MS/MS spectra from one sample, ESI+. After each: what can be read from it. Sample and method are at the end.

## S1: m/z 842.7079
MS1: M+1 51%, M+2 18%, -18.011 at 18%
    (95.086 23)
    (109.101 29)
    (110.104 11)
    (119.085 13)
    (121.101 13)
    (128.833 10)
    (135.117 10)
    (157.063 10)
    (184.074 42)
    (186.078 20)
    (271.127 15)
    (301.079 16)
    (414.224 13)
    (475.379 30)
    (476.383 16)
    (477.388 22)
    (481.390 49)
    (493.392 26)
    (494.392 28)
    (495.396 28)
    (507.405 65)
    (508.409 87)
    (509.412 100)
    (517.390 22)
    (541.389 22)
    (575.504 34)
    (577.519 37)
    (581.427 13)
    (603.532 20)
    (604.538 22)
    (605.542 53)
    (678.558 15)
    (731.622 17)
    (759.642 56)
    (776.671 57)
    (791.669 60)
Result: Fragments with one fitting formula: 135.117 C10H15+, 121.101 C9H13+, 119.085 C9H11+, 109.101 C8H13+, 95.086 C7H11+. It comes off at 544 s. Collision energy 35.

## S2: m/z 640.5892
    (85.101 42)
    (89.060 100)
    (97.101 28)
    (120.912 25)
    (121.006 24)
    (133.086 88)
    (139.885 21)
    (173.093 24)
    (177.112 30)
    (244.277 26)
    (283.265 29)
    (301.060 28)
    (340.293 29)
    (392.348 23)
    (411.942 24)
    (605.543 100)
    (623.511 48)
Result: Best ion formula, uncertain: C39H78NO5+. This scan alone may not settle the call. The spectrum may be mixed. It comes off at 545 s. Collision energy 35.

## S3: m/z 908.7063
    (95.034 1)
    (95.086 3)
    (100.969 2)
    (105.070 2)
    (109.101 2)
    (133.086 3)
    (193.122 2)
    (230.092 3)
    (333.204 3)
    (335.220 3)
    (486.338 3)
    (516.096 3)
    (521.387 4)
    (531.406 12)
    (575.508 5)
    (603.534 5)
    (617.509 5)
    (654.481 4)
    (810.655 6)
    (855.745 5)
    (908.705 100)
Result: Fragments with one fitting formula: 109.101 C8H13+, 105.070 C8H9+, 95.086 C7H11+. The spectrum may be mixed. It comes off at 545 s. Collision energy 35.

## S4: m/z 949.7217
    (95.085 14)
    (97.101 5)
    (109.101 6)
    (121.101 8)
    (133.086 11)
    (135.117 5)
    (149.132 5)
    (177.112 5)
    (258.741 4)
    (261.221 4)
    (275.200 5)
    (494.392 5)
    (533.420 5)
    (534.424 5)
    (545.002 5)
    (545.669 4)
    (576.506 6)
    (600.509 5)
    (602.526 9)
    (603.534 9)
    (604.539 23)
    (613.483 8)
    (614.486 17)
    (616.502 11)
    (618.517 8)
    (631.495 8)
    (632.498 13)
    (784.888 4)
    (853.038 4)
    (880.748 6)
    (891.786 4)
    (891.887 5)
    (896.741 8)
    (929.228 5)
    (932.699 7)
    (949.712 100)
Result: Fragments with one fitting formula: 149.132 C11H17+, 135.117 C10H15+, 121.101 C9H13+, 109.101 C8H13+, 97.101 C7H13+, 95.085 C7H11+. The spectrum may be mixed. It comes off at 546 s. Collision energy 35.

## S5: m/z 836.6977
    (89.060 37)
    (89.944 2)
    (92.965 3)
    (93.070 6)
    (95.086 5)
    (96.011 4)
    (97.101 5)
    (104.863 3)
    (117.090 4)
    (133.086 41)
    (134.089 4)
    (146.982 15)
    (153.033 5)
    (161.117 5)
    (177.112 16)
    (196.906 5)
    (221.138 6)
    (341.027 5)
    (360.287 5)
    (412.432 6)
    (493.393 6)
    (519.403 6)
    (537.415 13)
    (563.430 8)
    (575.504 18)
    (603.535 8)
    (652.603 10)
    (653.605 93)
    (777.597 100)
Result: Best ion formula, uncertain: C50H94NO8+. This scan alone may not settle the call. The spectrum may be mixed. It comes off at 547 s. Collision energy 35.

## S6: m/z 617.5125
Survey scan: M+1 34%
    (89.060 1)
    (313.274 1) = C19H37O3+
    (617.512 100) = C37H70NaO5+ precursor
Result: Best ion formula, uncertain: C37H70NaO5+. It comes off at 548 s. Collision energy 35.

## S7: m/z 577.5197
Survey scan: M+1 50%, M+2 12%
    (73.028 2) = C3H5O2+
    (81.070 8) = C6H9+
    (82.028 2)
    (83.085 7) = C6H11+
    (85.101 6) = C6H13+
    (89.060 14)
    (93.070 2) = C7H9+
    (95.085 11) = C7H11+
    (97.101 3) = C7H13+
    (109.101 4) = C8H13+
    (133.086 8)
    (135.117 2) = C10H15+
    (163.163 2)
    (165.092 2)
    (177.112 2)
    (221.139 2)
    (239.237 2) = C16H31O+
    (265.252 3) = C18H33O+
    (295.040 2)
    (350.859 2)
    (391.377 2)
    (403.233 2)
    (462.440 2)
    (560.391 3)
    (577.520 100) = C37H69O4+ precursor
Result: Ion C37H69O4+, likely [M+H-H2O]+ of C37H70O5; structure open. Likely class: Glycerolipids. Confidence 0.73. It comes off at 548 s. Collision energy 35.

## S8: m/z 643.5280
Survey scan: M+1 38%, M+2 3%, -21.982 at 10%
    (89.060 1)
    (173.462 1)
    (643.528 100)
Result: Best ion formula, uncertain: C39H72NaO5+. Another ion of the same compound would help confirm this. It comes off at 549 s. Collision energy 35.

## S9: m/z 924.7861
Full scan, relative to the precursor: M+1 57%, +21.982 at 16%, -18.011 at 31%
    (95.085 15) = C7H11+
    (97.101 6) = C7H13+
    (107.086 4)
    (109.101 17) = C8H13+
    (121.101 7) = C9H13+
    (123.117 5) = C9H15+
    (135.117 6) = C10H15+
    (147.117 3)
    (149.133 5) = C11H17+
    (151.112 6) = C10H15O+
    (155.107 3)
    (159.117 3)
    (161.132 3)
    (163.112 3)
    (173.117 5) = C9H17O3+
    (239.237 4) = C16H31O+
    (259.207 3)
    (265.253 6) = C18H33O+
    (277.217 27) = C18H29O2+
    (295.227 7) = C18H31O3+
    (313.275 9) = C19H37O3+
    (339.290 9) = C21H39O3+
    (351.253 5) = C21H35O4+
    (467.374 76) = C28H51O5+
    (491.375 18) = C30H51O5+
    (493.390 74) = C30H53O5+
    (493.431 4)
    (507.405 42) = C31H55O5+
    (533.421 40)
    (577.520 100) = C37H69O4+
    (589.483 43)
    (607.495 18) = C37H67O6+
    (615.499 41)
    (633.510 15)
    (747.614 22)
    (871.738 8) = C55H99O7+ loss of 2 H2O + NH3
Result: Best ion formula, uncertain: C55H106NO9+. It comes off at 549 s. Collision energy 35.

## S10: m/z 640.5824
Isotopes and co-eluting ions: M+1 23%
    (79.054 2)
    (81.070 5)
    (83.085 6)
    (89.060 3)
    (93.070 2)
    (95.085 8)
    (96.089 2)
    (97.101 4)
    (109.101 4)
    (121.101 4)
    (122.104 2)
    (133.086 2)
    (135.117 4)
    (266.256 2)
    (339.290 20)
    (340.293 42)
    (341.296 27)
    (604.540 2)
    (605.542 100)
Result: Fragments with one fitting formula: 95.085 C7H11+, 83.085 C6H11+, 81.070 C6H9+. It comes off at 549 s. Collision energy 35.

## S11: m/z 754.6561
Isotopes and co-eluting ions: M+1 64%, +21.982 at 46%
    (85.101 3)
    (89.060 3)
    (89.971 2)
    (95.085 14) = C7H11+
    (97.101 9) = C7H13+
    (103.903 2)
    (105.972 2)
    (107.085 5) = C8H11+
    (109.101 8) = C8H13+
    (121.101 5) = C9H13+
    (123.117 4) = C9H15+
    (125.096 7) = C8H13O+
    (135.117 7) = C10H15+
    (172.188 3)
    (191.088 3)
    (209.134 4)
    (223.970 4)
    (239.237 7) = C16H31O+
    (265.253 7) = C18H33O+
    (313.274 53) = C19H37O3+
    (339.290 51) = C21H39O3+
    (407.350 5) = C26H47O3+
    (455.374 64) = C27H51O5+
    (481.390 99) = C29H53O5+
    (577.520 59) = C37H69O4+
    (618.515 13)
    (719.561 3)
    (719.619 100) = C45H83O6+ loss of H2O + NH3
Result: Best ion formula, uncertain: C45H88NO7+. It comes off at 550 s. Collision energy 35.

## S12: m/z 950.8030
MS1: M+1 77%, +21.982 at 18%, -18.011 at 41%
    (95.085 13) = C7H11+
    (97.101 5) = C7H13+
    (107.085 6) = C8H11+
    (109.101 12) = C8H13+
    (111.080 2)
    (119.085 3)
    (121.101 9) = C9H13+
    (123.117 3)
    (133.101 2)
    (135.117 8) = C10H15+
    (147.117 2)
    (149.132 7) = C11H17+
    (151.112 6) = C10H15O+
    (161.132 2)
    (173.117 3)
    (179.143 3)
    (247.242 3)
    (265.253 8) = C18H33O+
    (277.216 17) = C18H29O2+
    (295.227 6) = C18H31O3+
    (339.290 12) = C21H39O3+
    (351.254 5) = C21H35O4+
    (399.326 2)
    (417.338 2)
    (491.374 13) = C30H51O5+
    (493.390 100) = C30H53O5+
    (517.424 4)
    (533.421 63) = C33H57O5+
    (597.488 3)
    (603.535 76) = C39H71O4+
    (615.498 66)
    (617.512 2)
    (633.509 26) = C39H69O6+
    (773.629 20)
    (879.743 2)
    (897.754 9) = C57H101O7+ loss of 2 H2O + NH3
Result: Best ion formula, uncertain: C57H108NO9+. It comes off at 550 s. Collision energy 35.

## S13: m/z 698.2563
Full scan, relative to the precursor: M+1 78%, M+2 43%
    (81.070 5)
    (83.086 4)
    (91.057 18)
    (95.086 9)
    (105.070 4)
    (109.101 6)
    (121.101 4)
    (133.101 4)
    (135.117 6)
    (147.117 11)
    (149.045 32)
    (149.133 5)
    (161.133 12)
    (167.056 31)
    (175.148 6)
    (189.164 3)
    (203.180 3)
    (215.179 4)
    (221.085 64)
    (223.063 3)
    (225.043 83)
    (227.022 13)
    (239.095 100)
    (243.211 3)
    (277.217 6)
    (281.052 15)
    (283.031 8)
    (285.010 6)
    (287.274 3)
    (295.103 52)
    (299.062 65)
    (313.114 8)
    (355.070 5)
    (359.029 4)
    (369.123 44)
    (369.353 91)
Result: Fragments with one fitting formula: 161.133 C12H17+, 149.133 C11H17+, 147.117 C11H15+, 135.117 C10H15+, 109.101 C8H13+, 95.086 C7H11+. It comes off at 551 s. Collision energy 35.

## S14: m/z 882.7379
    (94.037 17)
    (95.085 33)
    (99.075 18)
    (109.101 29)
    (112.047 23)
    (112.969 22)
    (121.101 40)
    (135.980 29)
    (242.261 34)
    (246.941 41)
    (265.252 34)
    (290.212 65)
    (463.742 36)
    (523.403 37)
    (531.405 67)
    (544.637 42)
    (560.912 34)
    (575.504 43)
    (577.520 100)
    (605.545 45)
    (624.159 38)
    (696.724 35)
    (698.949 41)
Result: Fragments with one fitting formula: 121.101 C9H13+, 109.101 C8H13+, 95.085 C7H11+. It comes off at 551 s. Collision energy 35.

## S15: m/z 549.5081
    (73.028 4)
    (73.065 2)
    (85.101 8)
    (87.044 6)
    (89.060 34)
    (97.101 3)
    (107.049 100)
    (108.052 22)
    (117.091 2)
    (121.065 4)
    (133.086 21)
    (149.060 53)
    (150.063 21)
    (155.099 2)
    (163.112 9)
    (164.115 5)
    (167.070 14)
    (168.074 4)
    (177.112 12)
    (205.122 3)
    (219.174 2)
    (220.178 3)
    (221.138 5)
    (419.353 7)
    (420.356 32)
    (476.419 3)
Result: [M+NH4]+ of C35H62O3; probably Irganox 1076, CCCCCCCCCCCCCCCCCCOC(=O)CCc1cc(C(C)(C)C)c(O)c(C(C)(C)C)c1 or a near isomer. Likely class: Fatty Acyls. The selected precursor is its M+1 isotope peak. Confidence 0.78. The spectrum may be mixed. It comes off at 551 s. Collision energy 35.

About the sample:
Organism or sample type: Homo sapiens
MS platform: Obitrap ID-X Tribrid
Method: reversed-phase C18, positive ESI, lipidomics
Time: 2-10 days (fresh, pre-placement)
Material: tibial bone
Decomposition stage: Fresh
Clinical group: deceased body donor
Data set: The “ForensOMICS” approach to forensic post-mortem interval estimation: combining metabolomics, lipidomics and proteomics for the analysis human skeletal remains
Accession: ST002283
